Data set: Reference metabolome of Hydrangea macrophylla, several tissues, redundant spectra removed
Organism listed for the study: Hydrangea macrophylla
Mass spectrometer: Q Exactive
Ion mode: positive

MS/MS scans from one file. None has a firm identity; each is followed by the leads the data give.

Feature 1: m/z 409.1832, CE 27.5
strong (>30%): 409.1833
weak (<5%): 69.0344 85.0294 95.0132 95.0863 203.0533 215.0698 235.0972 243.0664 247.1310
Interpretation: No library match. Formula: undetermined. Neutral losses: C6H10O5 to 247.1310. Low-mass fragments fit 95.0863 C7H11+, 95.0132 C5H3O2+.

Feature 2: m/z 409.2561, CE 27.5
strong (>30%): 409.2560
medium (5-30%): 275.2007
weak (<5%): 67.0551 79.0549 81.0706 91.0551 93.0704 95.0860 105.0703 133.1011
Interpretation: Assigned ions: 275.2007 C18H27O2+, 93.0704 C7H9+, 79.0549 C6H7+. Best ion formula, uncertain: C21H38NaO6+.

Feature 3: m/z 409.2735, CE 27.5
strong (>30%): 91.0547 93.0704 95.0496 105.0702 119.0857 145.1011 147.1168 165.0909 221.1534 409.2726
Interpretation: Fragments: 221.1534 C14H21O2+, 119.0857 C9H11+, 105.0702 C8H9+. C27H37O3+; most likely C27H36O3 as [M+H]+. No structure assigned.
Ranked candidates for C27H36O3 [M+H]+: 0.23 Apo-10'-violaxanthal, CC(C=CC=O)=CC=CC=C(C)C=CC=C(C)C=CC12OC1(C)CC(O)CC2(C)C; 0.05 CC(C=CC=O)=CC=CC=C(C)C=CC=C(C)C1C=C2C(C)(C)CC(O)CC2(C)O1 (in silico); 0.03 CC(=O)CCCC(C)(C)C(=O)C=CC(C)=CC=CC(C)=CC=CC=C(C)C=CC=O; 0.69 not listed

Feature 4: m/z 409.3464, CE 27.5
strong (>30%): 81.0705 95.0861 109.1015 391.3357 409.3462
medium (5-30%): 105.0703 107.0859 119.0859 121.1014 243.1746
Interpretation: Composition C29H45O+; not identified further. Likely class: Steroids and steroid derivatives.

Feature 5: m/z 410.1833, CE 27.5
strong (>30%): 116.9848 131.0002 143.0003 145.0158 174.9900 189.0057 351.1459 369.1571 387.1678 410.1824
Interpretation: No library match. Formula: undetermined.

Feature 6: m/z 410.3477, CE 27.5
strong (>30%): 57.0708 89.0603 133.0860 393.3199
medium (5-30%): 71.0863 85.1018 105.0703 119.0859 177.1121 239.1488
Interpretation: Fragment formulas: 239.1488 C10H23O6+, 71.0863 C5H11+, 57.0708 C4H9+. Tentatively 2-[2-[2-[2-(2-undecoxyethoxy)ethoxy]ethoxy]ethoxy]ethanol, CCCCCCCCCCCOCCOCCOCCOCCOCCO or a related isomer (C21H44O6, [M+NH4]+).
Ranked candidates for C21H44O6 [M+NH4]+: 0.53 2-[2-[2-[2-(2-undecoxyethoxy)ethoxy]ethoxy]ethoxy]ethanol, CCCCCCCCCCCOCCOCCOCCOCCOCCO; 0.06 CC(C)CCCCCCCCOCCOCCOCCOCCOCCO; 0.05 CCCCCCCC(C)CCOCCOCCOCCOCCOCCO; 0.05 CCC(C)CCCCCCCOCCOCCOCCOCCOCCO; 0.31 not listed

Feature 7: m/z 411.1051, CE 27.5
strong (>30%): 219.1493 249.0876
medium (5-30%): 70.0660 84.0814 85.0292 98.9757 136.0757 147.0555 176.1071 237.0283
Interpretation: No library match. Formula: undetermined. Low-mass fragments fit 136.0757 C8H10NO+, 84.0814 C5H10N+. Often a marker: 136.0757 (tyrosine immonium); isomers are possible.

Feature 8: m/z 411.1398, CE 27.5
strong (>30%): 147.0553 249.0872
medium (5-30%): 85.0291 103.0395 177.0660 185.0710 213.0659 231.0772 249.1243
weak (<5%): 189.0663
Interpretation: C18H23N2O9+; most likely C18H22N2O9 as [M+H]+. No structure assigned.

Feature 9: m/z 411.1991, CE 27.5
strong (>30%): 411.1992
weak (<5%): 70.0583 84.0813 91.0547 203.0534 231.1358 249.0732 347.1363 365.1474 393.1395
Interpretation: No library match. Formula: undetermined. Neutral losses: C6H12O6 to 231.1358. Low-mass fragments fit 91.0547 C7H7+, 84.0813 C5H10N+. Often a marker: 91.0547 (benzyl or tropylium), 84.0813 (lysine or pipecolate immonium); isomers are possible.

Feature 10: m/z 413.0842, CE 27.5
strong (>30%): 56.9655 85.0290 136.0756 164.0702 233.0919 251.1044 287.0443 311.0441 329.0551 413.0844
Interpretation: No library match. Formula: undetermined. Low-mass fragments fit 136.0756 C8H10NO+, 85.0290 C4H5O2+. Often a marker: 136.0756 (tyrosine immonium); isomers are possible.

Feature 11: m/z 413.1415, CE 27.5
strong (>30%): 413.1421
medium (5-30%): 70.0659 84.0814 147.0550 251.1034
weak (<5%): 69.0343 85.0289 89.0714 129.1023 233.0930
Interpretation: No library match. Formula: undetermined. Low-mass fragments fit 129.1023 C6H13N2O+, 85.0289 C4H5O2+, 84.0814 C5H10N+. Often a marker: 84.0814 (lysine or pipecolate immonium); isomers are possible.

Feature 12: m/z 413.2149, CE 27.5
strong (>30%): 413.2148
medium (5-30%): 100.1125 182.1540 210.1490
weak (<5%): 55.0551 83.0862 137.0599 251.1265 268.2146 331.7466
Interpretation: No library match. Formula: undetermined. Low-mass fragments fit 137.0599 C8H9O2+, 100.1125 C6H14N+, 83.0862 C6H11+.

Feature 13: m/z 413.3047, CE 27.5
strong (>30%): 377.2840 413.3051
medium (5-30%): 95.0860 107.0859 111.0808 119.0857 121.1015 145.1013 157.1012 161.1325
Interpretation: Main product ions: 377.2840 C27H37O+, 157.1012 C12H13+, 121.1015 C9H13+, 119.0857 C9H11+, 111.0808 C7H11O+, 107.0859 C8H11+. [M+H]+ of C27H40O3; best candidate, uncertain: Calcipotriol, C=C1C(=CC=C2CCCC3(C)C2CCC3C(C)C=CC(O)C2CC2)CC(O)CC1O.
Ranked candidates for C27H40O3 [M+H]+: 0.64 Calcipotriol, C=C1C(=CC=C2CCCC3(C)C2CCC3C(C)C=CC(O)C2CC2)CC(O)CC1O; 0.06 C=C1C(=CC=C2CCCC3(C)C2CCC3C(C)CC#CC(C)(C)O)CC(O)CC1O; 0.04 CC(=O)C=CC(C)=CC(C)C1CCC2C(=CC=C3CC(O)CC(O)C3)CCCC21C; 0.26 not listed

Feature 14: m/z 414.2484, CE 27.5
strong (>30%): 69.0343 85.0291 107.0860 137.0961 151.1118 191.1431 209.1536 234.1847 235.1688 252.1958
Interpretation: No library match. Tentative formulas, best first: C21H36NO7+ (score 0.71, explains 78%). Under C21H36NO7+: peaks explained: 252.1958 C15H26NO2+, 209.1536 C13H21O2+, 191.1431 C13H19O+, 151.1118 C10H15O+. Neutral losses: C6H10O5 to 252.1958, C6H12O6 to 234.1847.

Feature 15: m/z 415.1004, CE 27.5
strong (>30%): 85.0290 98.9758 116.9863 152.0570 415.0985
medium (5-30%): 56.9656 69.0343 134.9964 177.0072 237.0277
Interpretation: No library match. Formula: undetermined. Low-mass fragments fit 85.0290 C4H5O2+.

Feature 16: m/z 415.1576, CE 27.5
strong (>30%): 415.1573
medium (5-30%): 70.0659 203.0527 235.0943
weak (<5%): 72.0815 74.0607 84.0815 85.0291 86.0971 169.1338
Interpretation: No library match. Formula: undetermined. Neutral losses: C6H12O6 to 235.0943. Low-mass fragments fit 169.1338 C9H17N2O+, 86.0971 C5H12N+, 85.0291 C4H5O2+. Often a marker: 86.0971 (leucine or isoleucine immonium); isomers are possible.

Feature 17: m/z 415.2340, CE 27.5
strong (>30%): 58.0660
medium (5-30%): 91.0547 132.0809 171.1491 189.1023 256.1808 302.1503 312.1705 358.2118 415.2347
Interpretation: Main product ions: 312.1705 C18H22N3O2+, 58.0660 C3H8N+. [M+H]+ of C22H30N4O4; probably Tentoxin, CC(C)CC1NC(=O)C(C)N(C)C(=O)CNC(=O)C(=Cc2ccccc2)N(C)C1=O or a near isomer. Likely class: Carboxylic acids and derivatives.
Ranked candidates for C22H30N4O4 [M+H]+: 0.81 Tentoxin, CC(C)CC1NC(=O)C(C)N(C)C(=O)CNC(=O)C(=Cc2ccccc2)N(C)C1=O; 0.05 CC(C)CC1NC(=O)C(=Cc2ccccc2)N(C)C(=O)CNC(=O)C(C)N(C)C1=O; 0.14 not listed

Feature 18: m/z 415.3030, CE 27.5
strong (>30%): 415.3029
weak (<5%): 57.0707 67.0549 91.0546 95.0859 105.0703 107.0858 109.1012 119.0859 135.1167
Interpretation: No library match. Formula: undetermined. Low-mass fragments fit 119.0859 C9H11+, 95.0859 C7H11+, 91.0546 C7H7+. Often a marker: 91.0546 (benzyl or tropylium); isomers are possible.

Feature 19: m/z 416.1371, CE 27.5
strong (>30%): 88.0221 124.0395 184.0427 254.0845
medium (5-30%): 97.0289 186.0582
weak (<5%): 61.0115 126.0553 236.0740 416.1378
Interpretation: Peaks explained: 254.0845 C12H16NO3S+, 184.0427 C8H10NO2S+. Tentatively Xylostosidine, C=CC1C(OC2OC(CO)C(O)C(O)C2O)OC=C2C(=O)N3CCSC3CC21 or a related isomer (C18H25NO8S, [M+H]+). Likely class: Organooxygen compounds.
Ranked candidates for C18H25NO8S [M+H]+: 0.60 Xylostosidine, C=CC1C(OC2OC(CO)C(O)C(O)C2O)OC=C2C(=O)N3CCSC3CC21; 0.40 not listed

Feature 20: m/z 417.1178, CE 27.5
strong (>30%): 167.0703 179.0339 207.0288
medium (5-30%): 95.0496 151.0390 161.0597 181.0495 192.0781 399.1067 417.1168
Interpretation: Assigned ions: 207.0288 C10H7O5+, 181.0495 C9H9O4+, 179.0339 C9H7O4+, 167.0703 C9H11O3+. C21H21O9+; most likely C21H20O9 as [M+H]+. No structure assigned.
Ranked candidates for C21H20O9 [M+H]+: 0.08 Cleomiscosin C, COc1cc(C2Oc3c(OC)cc4ccc(=O)oc4c3OC2CO)cc(OC)c1O; 0.03 COc1cc2ccc(=O)oc2c2c1OC(CO)C(c1ccc(O)c(OC)c1OC)O2; 0.89 not listed

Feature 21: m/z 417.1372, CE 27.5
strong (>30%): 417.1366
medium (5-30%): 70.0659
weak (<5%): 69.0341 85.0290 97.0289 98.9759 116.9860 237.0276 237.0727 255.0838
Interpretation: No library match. Formula: undetermined. Low-mass fragments fit 97.0289 C5H5O2+, 85.0290 C4H5O2+, 69.0341 C4H5O+.

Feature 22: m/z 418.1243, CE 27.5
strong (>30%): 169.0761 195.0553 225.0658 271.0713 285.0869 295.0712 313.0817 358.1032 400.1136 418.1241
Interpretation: C19H20N3O8+; most likely C19H19N3O8 as [M+H]+. No structure assigned. Likely class: Harmala alkaloids.

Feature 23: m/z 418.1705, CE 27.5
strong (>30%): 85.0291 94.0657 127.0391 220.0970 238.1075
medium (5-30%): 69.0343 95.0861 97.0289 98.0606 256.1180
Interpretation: Main product ions: 238.1075 C12H16NO4+, 220.0970 C12H14NO3+, 127.0391 C6H7O3+, 95.0861 C7H11+, 94.0657 C6H8N+, 85.0291 C4H5O2+. C18H28NO10+; most likely C18H27NO10 as [M+H]+. No structure assigned.

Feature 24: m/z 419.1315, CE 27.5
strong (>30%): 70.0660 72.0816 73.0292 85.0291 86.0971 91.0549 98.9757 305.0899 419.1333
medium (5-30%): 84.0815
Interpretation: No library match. Formula: undetermined. Low-mass fragments fit 91.0549 C7H7+, 86.0971 C5H12N+, 85.0291 C4H5O2+. Often a marker: 91.0549 (benzyl or tropylium), 86.0971 (leucine or isoleucine immonium); isomers are possible.

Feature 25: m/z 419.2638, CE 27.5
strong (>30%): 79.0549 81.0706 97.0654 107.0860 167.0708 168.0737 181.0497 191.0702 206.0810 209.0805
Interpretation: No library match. Formula: undetermined. Low-mass fragments fit 167.0708 C9H11O3+, 97.0654 C6H9O+, 79.0549 C6H7+.

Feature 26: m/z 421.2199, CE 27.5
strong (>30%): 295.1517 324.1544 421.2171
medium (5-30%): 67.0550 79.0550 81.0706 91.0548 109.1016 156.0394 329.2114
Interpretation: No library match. Tentative formulas, best first: C21H34NaO7+ (score 0.19, explains 71%). Low-mass fragments fit 109.1016 C8H13+, 91.0548 C7H7+. Often a marker: 91.0548 (benzyl or tropylium); isomers are possible.

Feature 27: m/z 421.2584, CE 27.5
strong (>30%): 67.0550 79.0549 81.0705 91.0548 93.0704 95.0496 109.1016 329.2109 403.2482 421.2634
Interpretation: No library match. Formula: undetermined. Neutral losses: H2O to 403.2482. Low-mass fragments fit 109.1016 C8H13+, 95.0496 C6H7O+, 91.0548 C7H7+. Often a marker: 91.0548 (benzyl or tropylium); isomers are possible.

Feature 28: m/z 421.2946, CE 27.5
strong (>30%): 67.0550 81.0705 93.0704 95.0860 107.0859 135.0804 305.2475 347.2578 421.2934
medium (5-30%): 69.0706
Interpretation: Assigned ions: 305.2475 C20H33O2+, 135.0804 C9H11O+, 107.0859 C8H11+, 81.0705 C6H9+. Best ion formula, uncertain: C25H41O5+.

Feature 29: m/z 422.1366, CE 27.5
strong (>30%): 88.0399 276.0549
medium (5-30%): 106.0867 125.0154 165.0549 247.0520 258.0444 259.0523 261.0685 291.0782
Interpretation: Main product ions: 291.0782 C16H16ClO3+, 125.0154 C7H6Cl+, 88.0399 C3H6NO2+. Best ion formula, uncertain: C21H25ClNO6+.

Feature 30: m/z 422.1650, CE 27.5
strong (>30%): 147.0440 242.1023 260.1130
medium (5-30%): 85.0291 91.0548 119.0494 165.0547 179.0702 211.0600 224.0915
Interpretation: Fragment formulas: 260.1130 C11H18NO6+, 242.1023 C11H16NO5+, 147.0440 C9H7O2+. Best ion formula, uncertain: C17H28NO11+.
